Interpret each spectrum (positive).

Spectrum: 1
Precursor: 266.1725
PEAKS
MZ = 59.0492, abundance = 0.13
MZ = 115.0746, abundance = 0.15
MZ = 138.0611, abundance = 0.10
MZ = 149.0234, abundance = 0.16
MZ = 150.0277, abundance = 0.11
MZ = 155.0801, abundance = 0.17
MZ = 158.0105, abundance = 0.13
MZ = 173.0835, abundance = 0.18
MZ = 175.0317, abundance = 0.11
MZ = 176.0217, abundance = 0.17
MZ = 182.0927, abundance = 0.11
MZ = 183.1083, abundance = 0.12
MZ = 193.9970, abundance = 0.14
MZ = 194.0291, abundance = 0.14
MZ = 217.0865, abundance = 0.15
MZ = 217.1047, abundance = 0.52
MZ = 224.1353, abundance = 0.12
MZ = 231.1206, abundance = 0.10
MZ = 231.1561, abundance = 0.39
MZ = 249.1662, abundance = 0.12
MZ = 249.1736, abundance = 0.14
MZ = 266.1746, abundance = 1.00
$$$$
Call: Small ions: 59.0492 C3H7O+. Retention 0.1 min.

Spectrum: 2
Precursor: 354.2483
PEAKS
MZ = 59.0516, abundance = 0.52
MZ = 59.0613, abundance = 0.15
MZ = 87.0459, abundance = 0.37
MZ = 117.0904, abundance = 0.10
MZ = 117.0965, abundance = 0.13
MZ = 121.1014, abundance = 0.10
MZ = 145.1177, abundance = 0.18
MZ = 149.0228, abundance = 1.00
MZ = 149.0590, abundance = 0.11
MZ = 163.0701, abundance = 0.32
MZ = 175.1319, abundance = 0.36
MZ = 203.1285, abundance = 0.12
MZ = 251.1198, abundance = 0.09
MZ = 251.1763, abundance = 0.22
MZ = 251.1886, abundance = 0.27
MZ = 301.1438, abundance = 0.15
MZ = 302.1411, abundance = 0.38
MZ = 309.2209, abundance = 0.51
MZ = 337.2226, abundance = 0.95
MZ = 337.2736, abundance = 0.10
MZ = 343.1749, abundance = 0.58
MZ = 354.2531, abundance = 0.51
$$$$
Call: Neutral losses: NH3 to 337.2226. Small ions: 121.1014 C9H13+, 59.0613 C2H7N2+. Retention 0.1 min.

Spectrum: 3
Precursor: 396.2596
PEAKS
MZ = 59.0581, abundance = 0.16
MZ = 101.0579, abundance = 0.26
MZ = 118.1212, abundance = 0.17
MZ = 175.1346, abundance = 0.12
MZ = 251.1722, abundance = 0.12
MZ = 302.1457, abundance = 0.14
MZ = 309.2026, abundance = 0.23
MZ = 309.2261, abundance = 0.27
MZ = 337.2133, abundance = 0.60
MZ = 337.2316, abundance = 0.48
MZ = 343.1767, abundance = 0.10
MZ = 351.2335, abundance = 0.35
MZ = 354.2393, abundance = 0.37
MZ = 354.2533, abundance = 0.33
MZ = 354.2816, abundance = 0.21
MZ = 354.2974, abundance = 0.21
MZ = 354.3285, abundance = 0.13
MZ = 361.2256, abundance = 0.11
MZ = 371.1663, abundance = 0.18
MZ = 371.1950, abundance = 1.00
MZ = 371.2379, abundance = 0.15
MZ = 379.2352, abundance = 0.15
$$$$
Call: Not annotated. Retention 0.2 min.

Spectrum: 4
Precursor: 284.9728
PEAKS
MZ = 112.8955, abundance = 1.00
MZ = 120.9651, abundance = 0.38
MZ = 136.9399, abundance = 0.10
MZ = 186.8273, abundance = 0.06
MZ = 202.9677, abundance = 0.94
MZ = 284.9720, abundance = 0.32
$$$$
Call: Reads as inorganic or metal-containing ion. (p = 0.80). Retention 0.4 min.

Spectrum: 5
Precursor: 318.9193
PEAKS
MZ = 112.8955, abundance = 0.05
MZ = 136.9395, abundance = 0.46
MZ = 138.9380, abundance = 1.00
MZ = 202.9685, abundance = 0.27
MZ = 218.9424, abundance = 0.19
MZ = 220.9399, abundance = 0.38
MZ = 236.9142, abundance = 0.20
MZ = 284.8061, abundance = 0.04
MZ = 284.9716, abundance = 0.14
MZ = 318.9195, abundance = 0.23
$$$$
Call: Reads as inorganic or metal-containing ion. (p = 0.80). Retention 0.4 min.

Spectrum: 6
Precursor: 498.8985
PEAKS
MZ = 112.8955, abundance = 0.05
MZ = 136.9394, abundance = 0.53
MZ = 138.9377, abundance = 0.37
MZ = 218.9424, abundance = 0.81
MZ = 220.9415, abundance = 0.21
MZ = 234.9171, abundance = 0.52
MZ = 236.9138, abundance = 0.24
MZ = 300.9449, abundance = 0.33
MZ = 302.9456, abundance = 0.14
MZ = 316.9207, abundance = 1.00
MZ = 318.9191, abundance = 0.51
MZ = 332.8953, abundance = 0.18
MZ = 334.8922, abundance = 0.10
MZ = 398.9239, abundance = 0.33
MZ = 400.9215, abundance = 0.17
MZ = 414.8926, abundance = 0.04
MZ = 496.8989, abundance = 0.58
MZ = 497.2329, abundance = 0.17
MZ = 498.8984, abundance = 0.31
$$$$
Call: Reads as inorganic or metal-containing ion. (p = 0.80). Retention 0.4 min.

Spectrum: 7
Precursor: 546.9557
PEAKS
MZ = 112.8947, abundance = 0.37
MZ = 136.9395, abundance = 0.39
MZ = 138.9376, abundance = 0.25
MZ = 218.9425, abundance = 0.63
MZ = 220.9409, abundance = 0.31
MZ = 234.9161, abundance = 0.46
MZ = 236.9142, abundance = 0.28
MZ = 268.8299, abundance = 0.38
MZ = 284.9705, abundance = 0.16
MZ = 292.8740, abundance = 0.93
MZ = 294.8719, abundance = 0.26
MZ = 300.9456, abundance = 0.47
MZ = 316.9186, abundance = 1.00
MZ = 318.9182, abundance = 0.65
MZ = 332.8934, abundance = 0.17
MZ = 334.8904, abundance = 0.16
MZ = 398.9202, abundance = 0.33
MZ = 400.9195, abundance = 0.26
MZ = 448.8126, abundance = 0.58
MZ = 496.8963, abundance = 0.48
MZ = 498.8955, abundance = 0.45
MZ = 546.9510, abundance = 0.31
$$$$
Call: Reads as inorganic or metal-containing ion. (p = 0.80). Retention 0.4 min.

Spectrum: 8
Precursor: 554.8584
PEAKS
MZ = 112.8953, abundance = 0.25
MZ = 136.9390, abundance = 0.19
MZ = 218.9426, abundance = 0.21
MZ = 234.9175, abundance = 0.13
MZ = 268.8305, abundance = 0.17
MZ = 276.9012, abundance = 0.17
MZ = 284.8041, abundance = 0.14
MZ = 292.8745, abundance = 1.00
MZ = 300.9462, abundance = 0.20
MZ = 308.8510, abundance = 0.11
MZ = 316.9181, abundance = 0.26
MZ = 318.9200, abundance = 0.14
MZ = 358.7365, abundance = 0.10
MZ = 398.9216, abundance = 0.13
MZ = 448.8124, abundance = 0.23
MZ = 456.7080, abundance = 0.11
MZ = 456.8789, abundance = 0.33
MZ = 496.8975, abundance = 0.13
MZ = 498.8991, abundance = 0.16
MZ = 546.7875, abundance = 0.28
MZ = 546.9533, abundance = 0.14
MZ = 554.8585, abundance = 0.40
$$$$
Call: Reads as inorganic or metal-containing ion. (p = 0.80). Retention 0.4 min.

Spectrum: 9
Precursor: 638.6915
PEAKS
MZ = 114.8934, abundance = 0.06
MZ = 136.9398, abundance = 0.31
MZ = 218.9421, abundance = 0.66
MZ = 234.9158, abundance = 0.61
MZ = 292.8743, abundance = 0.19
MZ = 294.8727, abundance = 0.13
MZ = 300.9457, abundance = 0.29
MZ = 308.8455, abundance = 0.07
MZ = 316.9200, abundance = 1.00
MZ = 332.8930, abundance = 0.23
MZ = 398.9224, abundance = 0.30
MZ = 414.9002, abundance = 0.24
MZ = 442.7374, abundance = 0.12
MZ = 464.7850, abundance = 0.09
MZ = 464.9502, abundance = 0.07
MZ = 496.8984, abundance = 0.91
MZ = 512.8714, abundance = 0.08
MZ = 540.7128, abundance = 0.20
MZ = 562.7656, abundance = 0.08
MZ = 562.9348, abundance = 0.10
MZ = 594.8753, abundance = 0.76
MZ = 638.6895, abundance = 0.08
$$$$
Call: Reads as inorganic or metal-containing ion. (p = 0.65). Retention 0.4 min.

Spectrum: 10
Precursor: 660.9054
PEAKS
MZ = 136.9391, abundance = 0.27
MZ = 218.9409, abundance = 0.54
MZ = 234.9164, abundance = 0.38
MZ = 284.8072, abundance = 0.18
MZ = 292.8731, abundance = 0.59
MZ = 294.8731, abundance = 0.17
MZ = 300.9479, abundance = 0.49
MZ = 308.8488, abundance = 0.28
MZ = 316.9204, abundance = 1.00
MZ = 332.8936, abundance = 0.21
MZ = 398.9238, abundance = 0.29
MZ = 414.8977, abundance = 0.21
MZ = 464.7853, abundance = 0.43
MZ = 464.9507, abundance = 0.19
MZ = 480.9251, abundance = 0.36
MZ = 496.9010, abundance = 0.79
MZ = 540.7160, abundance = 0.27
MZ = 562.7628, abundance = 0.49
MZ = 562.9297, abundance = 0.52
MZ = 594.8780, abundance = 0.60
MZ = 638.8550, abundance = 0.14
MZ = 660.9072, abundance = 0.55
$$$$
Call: Reads as inorganic or metal-containing ion. (p = 0.80). Retention 0.4 min.

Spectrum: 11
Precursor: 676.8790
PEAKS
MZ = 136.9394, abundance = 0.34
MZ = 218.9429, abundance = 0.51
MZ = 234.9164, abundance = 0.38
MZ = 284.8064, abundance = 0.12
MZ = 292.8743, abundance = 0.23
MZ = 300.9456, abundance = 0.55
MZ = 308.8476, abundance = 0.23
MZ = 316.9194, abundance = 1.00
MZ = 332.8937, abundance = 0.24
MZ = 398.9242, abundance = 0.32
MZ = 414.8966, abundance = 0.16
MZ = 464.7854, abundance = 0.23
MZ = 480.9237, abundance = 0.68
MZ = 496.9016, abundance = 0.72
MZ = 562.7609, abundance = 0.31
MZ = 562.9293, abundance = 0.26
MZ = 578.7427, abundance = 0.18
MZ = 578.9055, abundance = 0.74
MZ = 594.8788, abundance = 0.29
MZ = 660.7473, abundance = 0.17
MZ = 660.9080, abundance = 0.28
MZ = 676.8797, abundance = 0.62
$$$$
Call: Reads as inorganic or metal-containing ion. (p = 0.80). Retention 0.4 min.

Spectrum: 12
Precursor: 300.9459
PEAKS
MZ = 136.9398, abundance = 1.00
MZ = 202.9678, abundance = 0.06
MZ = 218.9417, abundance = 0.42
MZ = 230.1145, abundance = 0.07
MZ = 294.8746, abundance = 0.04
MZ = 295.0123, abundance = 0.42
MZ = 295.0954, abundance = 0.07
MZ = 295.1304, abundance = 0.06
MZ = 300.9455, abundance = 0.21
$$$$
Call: Reads as inorganic or metal-containing ion. (p = 0.80). Retention 0.4 min.

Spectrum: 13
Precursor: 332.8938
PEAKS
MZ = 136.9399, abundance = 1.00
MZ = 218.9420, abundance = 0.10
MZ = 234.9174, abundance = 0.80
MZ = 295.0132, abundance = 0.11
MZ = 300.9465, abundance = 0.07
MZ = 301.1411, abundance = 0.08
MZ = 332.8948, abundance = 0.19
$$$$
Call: Reads as inorganic or metal-containing ion. (p = 0.80). Retention 0.4 min.

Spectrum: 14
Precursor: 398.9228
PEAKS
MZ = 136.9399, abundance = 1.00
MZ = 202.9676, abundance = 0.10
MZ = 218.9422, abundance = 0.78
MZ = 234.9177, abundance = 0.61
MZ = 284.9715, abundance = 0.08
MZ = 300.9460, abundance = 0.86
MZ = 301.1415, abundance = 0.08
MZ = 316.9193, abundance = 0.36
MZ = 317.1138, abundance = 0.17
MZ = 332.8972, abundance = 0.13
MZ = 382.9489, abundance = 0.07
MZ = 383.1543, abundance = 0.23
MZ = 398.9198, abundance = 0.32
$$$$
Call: Reads as inorganic or metal-containing ion. (p = 0.80). Retention 0.4 min.

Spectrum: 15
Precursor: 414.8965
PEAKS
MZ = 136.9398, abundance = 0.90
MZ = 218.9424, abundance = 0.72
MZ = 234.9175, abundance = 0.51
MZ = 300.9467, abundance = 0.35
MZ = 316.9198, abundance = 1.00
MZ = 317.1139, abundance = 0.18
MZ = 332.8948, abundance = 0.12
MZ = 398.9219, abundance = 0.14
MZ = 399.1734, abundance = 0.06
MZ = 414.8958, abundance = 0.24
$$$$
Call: Reads as inorganic or metal-containing ion. (p = 0.80). Retention 0.4 min.

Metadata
Organism: Mus musculus
Sample: genotype: Abca1/Abcg1 double knockout, cone specific; time: 1 year old; material: retinal tissue
Title: Metabolomics Workbench ST000682 - GNPS - Retinal tissue knockout to study efflux of cholesterol (AGCA1/G1 double KO - TY and LysM cre) - part II
